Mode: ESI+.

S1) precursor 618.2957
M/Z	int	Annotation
86.097	177	C5H12N+
102.055	72	C4H8NO2+
132.102	199	C6H14NO2+
197.128	126	C10H17N2O2+
201.122	1000	C9H17N2O3+
229.118	496	C10H17N2O4+
241.081	134	C10H13N2O5+
243.133	277	C11H19N2O4+
259.091	55	C10H15N2O6+
358.160	67	C15H24N3O7+
Interpretation: Tentative composition C26H44N5O12+. (p = 0.55). It comes off at 624 s.

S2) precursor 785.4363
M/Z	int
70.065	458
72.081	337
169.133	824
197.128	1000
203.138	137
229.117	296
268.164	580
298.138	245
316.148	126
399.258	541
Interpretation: By mass alone: 72.081 C4H10N+, 70.065 C4H8N+. Often a marker: 70.065 (proline immonium); isomers are possible. It comes off at 628 s.

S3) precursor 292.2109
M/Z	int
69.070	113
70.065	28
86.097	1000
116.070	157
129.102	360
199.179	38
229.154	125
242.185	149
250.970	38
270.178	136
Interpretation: By mass alone: 116.070 C5H10NO2+, 86.097 C5H12N+, 69.070 C5H9+. Often a marker: 86.097 (leucine or isoleucine immonium); isomers are possible. It comes off at 631 s.

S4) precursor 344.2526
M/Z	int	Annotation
67.891	26
72.081	352	C4H10N+
74.097	85	C4H12N+
86.097	1000	C5H12N+
129.102	43	C6H13N2O+
184.877	20
185.164	827	C10H21N2O+
213.159	121	C11H21N2O2+
231.169	101	C11H23N2O3+
292.691	22
Interpretation: [M+H]+ of C17H33N3O4; a weak lead is Val-Leu-Ile, CCC(C)C(NC(=O)C(CC(C)C)NC(=O)C(N)C(C)C)C(=O)O or something close to it. Class: Polypeptides. (p = 0.51). It comes off at 631 s.
Candidates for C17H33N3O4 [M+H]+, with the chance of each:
- Val-Ile-Ile, CCC(C)C(NC(=O)C(NC(=O)C(N)C(C)C)C(C)CC)C(=O)O (0.06)
- Val-Ile-Leu, CCC(C)C(NC(=O)C(N)C(C)C)C(=O)NC(CC(C)C)C(=O)O (0.04)
- Val-Leu-Ile, CCC(C)C(NC(=O)C(CC(C)C)NC(=O)C(N)C(C)C)C(=O)O (0.03)
- something else (0.87)

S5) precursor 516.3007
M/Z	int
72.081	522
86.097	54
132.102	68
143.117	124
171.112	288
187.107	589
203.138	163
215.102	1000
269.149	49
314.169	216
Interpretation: By mass alone: 132.102 C6H14NO2+, 86.097 C5H12N+, 72.081 C4H10N+. It comes off at 634 s.

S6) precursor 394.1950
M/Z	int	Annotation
67.892	28
86.097	249	C5H12N+
120.080	289	C8H10N+
132.102	49	C6H14NO2+
166.086	38
175.086	111	C10H11N2O+
190.085	38
201.123	34
217.096	48
235.107	1000	C12H15N2O3+
Interpretation: C19H28N3O6+; most likely C19H27N3O6 as [M+H]+. No structure assigned. Class: Polypeptides. (p = 0.98). It comes off at 646 s.
Candidates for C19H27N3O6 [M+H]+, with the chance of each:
- Asp-Phe-Leu, CC(C)CC(NC(=O)C(Cc1ccccc1)NC(=O)C(N)CC(=O)O)C(=O)O (0.30)
- Asp-Phe-Ile, CCC(C)C(NC(=O)C(Cc1ccccc1)NC(=O)C(N)CC(=O)O)C(=O)O (0.18)
- something else (0.52)

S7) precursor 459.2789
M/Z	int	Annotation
72.081	150	C4H10N+
86.097	1000	C5H12N+
181.791	21
187.107	472	C8H15N2O3+
201.122	26
215.102	378	C9H15N2O4+
229.118	92	C10H17N2O4+
245.186	160	C12H25N2O3+
Interpretation: [M+H]+ of C21H38N4O7; a weak lead is CCC(C)C(N)C(=O)NC(CC(C)C)C(=O)NC(CC(=O)O)C(=O)NC(C(=O)O)C(C)C or something close to it. Class: Polypeptides. (p = 0.52). It comes off at 649 s.

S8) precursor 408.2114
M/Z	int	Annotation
67.888	84
74.097	302	C4H12N+
86.097	1000	C5H12N+
102.055	82	C4H8NO2+
120.081	612	C8H10N+
132.102	575	C6H14NO2+
215.138	365	C10H19N2O3+
231.112	720	C13H15N2O2+
249.122	624	C13H17N2O3+
277.118	104	C14H17N2O4+
Interpretation: [M+H]+ of C20H29N3O6; a weak lead is Glu-Ile-Phe, CCC(C)C(NC(=O)C(N)CCC(=O)O)C(=O)NC(Cc1ccccc1)C(=O)O or something close to it. (p = 0.52). It comes off at 655 s.
Candidates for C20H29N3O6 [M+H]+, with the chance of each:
- Glu-Phe-Ile, CCC(C)C(NC(=O)C(Cc1ccccc1)NC(=O)C(N)CCC(=O)O)C(=O)O (0.10)
- Glu-Ile-Phe, CCC(C)C(NC(=O)C(N)CCC(=O)O)C(=O)NC(Cc1ccccc1)C(=O)O (0.07)
- something else (0.83)

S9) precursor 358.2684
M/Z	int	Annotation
67.887	20
74.097	25
86.097	1000	C5H12N+
132.101	22
143.093	23
199.180	557	C11H23N2O+
202.107	26
217.126	24
227.174	61	C12H23N2O2+
245.185	123	C12H25N2O3+
Interpretation: C18H36N3O4+; most likely C18H35N3O4 as [M+H]+. No structure assigned. (p = 0.98). It comes off at 671 s.
Candidates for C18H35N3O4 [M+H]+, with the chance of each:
- Leu-leu-leu, CC(C)CC(N)C(=O)NC(CC(C)C)C(=O)NC(CC(C)C)C(=O)O (0.15)
- Ile-Ile-Ile, CCC(C)C(N)C(=O)NC(C(=O)NC(C(=O)O)C(C)CC)C(C)CC (0.04)
- something else (0.81)

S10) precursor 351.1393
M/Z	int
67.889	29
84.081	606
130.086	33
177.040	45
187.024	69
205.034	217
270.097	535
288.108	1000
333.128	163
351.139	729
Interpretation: By mass alone: 84.081 C5H10N+. Often a marker: 84.081 (lysine or pipecolate immonium); isomers are possible. It comes off at 674 s.

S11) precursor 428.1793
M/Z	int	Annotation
86.097	29
120.081	309	C8H10N+
130.065	36
138.979	23
166.085	129	C9H12NO2+
175.086	108	C10H11N2O+
217.096	100	C12H13N2O2+
235.107	1000	C12H15N2O3+
Interpretation: Likely Asp-Phe-Phe, NC(CC(=O)O)C(=O)NC(Cc1ccccc1)C(=O)NC(Cc1ccccc1)C(=O)O or a close isomer (C22H25N3O6, [M+H]+). (p = 0.73). It comes off at 694 s.
Candidates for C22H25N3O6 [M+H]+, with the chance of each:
- Asp-Phe-Phe, NC(CC(=O)O)C(=O)NC(Cc1ccccc1)C(=O)NC(Cc1ccccc1)C(=O)O (0.73)
- something else (0.27)

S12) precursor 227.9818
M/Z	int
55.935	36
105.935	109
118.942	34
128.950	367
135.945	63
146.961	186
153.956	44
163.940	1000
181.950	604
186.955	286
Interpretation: Likely inorganic or metal-containing ion. (p = 0.80). It comes off at 723 s.

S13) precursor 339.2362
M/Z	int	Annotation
55.055	57	C4H7+
57.070	97	C4H9+ from *CCCC
73.065	33
74.097	135
75.100	32
83.086	30
89.060	1000	C4H9O2+ from *CCOCCO
101.096	136	C6H13O+ from *CCOCCCC
133.085	234	C6H13O3+ from *CCOCCOCCO
145.122	92	C8H17O2+ from *CCOCCOCCCC
Interpretation: Likely CCCCOCCOCCOCCOCCOCCOCCO (C16H34O7, [M+H]+). Class: Organooxygen compounds. (p = 0.71). It comes off at 752 s.
Candidates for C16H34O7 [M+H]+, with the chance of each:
- CCCCOCCOCCOCCOCCOCCOCCO (0.71)
- something else (0.29)

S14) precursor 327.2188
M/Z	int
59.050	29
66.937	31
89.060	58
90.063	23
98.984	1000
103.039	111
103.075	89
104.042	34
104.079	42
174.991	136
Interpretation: Composition C14H32NO7+; not identified further. What was isolated is the M+1 isotope of that ion. It comes off at 759 s.

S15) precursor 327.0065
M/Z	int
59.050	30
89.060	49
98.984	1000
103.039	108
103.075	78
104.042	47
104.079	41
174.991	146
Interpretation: Tentative composition C9H19Cl3O4P+. The call may need more than this one scan. It comes off at 759 s.

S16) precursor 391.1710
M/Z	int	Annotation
61.039	26
68.947	26
104.079	25
149.023	333	C8H5O3+
189.043	29
391.171	1000	C19H28NaO7+ precursor
Interpretation: Tentative composition C19H28NaO7+. This scan alone may not settle the call. (p = 0.80). It comes off at 770 s.

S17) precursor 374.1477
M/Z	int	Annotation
328.106	195
342.122	1000	C21H16N3O2+ (CH4O lost)
343.130	433	C21H17N3O2+•
344.138	21
374.148	748	C22H20N3O3+ precursor
Interpretation: C22H20N3O3+; most likely C22H19N3O3 as [M+H]+. No structure assigned. (p = 0.73). It comes off at 774 s.

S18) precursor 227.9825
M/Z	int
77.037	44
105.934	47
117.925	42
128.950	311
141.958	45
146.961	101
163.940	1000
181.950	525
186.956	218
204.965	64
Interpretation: Likely inorganic or metal-containing ion. (p = 0.80). It comes off at 793 s.

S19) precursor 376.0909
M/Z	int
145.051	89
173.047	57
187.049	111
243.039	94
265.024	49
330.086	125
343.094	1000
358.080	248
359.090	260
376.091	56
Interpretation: C20H14N3O5+; most likely C20H13N3O5 as [M+H]+. No structure assigned. It comes off at 856 s.

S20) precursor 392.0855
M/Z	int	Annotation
159.054	137	C9H7N2O+
160.039	597	C9H6NO2+
162.054	125	C9H8NO2+
172.039	121	C10H6NO2+
188.033	144	C10H6NO3+
205.060	166	C10H9N2O3+
216.029	78	C11H6NO4+
258.063	81
346.081	108	C19H12N3O4+ (CH2O2 lost)
359.088	1000
Interpretation: C20H14N3O6+; most likely C20H13N3O6 as [M+H]+. No structure assigned. (p = 0.87). It comes off at 856 s.

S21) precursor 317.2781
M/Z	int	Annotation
67.893	41
67.896	45
74.097	1000	C4H12N+
154.977	29
188.818	31
289.095	201
Interpretation: Tentative composition C17H37N2O3+. (p = 0.51). It comes off at 856 s.

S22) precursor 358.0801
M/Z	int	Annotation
132.044	32	C8H6NO+
160.039	20	C9H6NO2+
172.038	222	C10H6NO2+
226.036	63
286.096	18	C18H12N3O+ (C2O3 lost)
287.080	36	C18H11N2O2+ (C2HNO2 lost)
314.090	42
315.075	130	C19H11N2O3+ (HNCO lost)
330.086	218	C19H12N3O3+ (CO lost)
358.080	1000	C20H12N3O4+ precursor
Interpretation: C20H12N3O4+; most likely C20H11N3O4 as [M+H]+. No structure assigned. (p = 0.70). It comes off at 856 s.
Candidates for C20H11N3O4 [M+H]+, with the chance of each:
- Arcyroxocin B, O=C1NC(=O)C2=C1c1c([nH]c3cc(O)ccc13)Oc1cccc3[nH]cc2c13 (0.08)
- O=C1N=c2ccccc2=C1c1[nH]c(O)c(C2=c3ccccc3=NC2=O)c1O (in silico) (0.04)
- O=C1N=c2ccccc2=C1c1c(O)[nH]c(O)c1C1=c2ccccc2=NC1=O (in silico) (0.04)
- something else (0.84)

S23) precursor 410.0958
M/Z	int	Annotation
148.038	802	C8H6NO2+
149.046	246	C8H7NO2+•
160.038	269	C9H6NO2+
229.060	389	C12H9N2O3+
245.054	974	C12H9N2O4+
246.062	866	C12H10N2O4+•
268.046	475	C14H8N2O4+•
304.083	316	C18H12N2O3+•
344.102	1000
359.088	314
Interpretation: Tentative composition C20H16N3O7+. Another ion of the same compound would help confirm this. (p = 0.89). It comes off at 857 s.

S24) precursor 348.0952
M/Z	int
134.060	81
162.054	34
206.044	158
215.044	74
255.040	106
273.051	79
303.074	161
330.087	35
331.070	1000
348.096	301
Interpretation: Precursor loses NH3 to 331.070, CH3NO to 303.074. Ranked ion formulas (unconfirmed): C19H14N3O4+ (77% of fragment height). If right, neutral C19H13N3O4, [M+H]+. Assuming C19H14N3O4+: peaks explained: 331.070 C19H11N2O4+, 303.074 C18H11N2O3+, 255.040 C13H7N2O4+, 215.044 C11H7N2O3+, 206.044 C10H8NO4+, 134.060 C8H8NO+. It comes off at 857 s.

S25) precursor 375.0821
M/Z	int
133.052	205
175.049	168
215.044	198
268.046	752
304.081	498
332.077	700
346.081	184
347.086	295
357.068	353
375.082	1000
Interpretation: Precursor loses HNCO to 332.077. Ranked ion formulas (unconfirmed): C17H15N2O8+ (86% of fragment height); C18H19N2O3S2+ (86% of fragment height). It comes off at 858 s.

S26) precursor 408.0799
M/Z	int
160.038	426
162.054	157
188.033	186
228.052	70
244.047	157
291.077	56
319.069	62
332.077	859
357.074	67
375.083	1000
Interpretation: Ranked ion formulas (unconfirmed): C20H14N3O7+ (85% of fragment height). It comes off at 859 s.

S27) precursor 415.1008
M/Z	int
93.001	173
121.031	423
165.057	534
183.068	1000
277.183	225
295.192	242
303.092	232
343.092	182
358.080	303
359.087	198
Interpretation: Unassigned. It comes off at 859 s.

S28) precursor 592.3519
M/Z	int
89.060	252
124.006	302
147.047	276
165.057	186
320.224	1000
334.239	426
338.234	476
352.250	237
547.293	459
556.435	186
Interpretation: By mass alone: 89.060 C4H9O2+. Often a marker: 89.060 (polyethylene glycol unit); isomers are possible. It comes off at 869 s.

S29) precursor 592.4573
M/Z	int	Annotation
57.070	213	C4H9+
89.042	555	C4H9S+
89.060	689
103.021	217	C4H7OS+
124.006	374	C2H6NO3S+
147.047	474	C6H11O2S+
165.058	270	C6H13O3S+
320.224	1000	C16H34NO3S+
334.239	502	C17H36NO3S+
338.235	414	C16H36NO4S+
Interpretation: [M+H]+ of C32H65NO6S; a weak lead is CC(C)CCCCCCCCCCCC(O)C(CS(=O)(=O)O)NC(=O)C(O)CCCCCCCCCCC(C)C or something close to it. This scan alone may not settle the call. (p = 0.51). It comes off at 879 s.
Candidates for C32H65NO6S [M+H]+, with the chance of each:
- CC(C)CCCCCCCCCCCC(O)C(CS(=O)(=O)O)NC(=O)C(O)CCCCCCCCCCC(C)C (0.33)
- CCCCCCCCCCCCCCC(O)C(CS(=O)(=O)O)NC(=O)C(O)CCCCCCCCCCCCC (0.06)
- something else (0.61)

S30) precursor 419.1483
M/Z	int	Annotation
67.895	14
87.069	9
134.059	18	C8H8NO+
207.223	9
261.101	11	C17H13N2O+
286.097	240	C18H12N3O+
300.112	110	C19H14N3O+
336.824	9
402.120	68
419.148	1000	C26H19N4O2+ precursor
Interpretation: Tentative composition C26H19N4O2+. (p = 0.74). It comes off at 886 s.
Candidates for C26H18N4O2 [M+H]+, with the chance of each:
- COc1ccccc1-c1nc2c3c(-c4ccccc4)c(-c4ccccc4)oc3ncn2n1 (0.46)
- something else (0.54)

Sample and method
Species: Pseudoalteromonas denitrificans
Acquired on: Q Exactive Plus
Study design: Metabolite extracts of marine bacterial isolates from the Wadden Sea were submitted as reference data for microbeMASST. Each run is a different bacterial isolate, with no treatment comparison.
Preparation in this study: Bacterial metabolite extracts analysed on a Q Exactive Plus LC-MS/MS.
Setting: Wadden Sea isolate
Material: bacterial metabolite extract
Data set: microbeMASST submission MPI Bremen
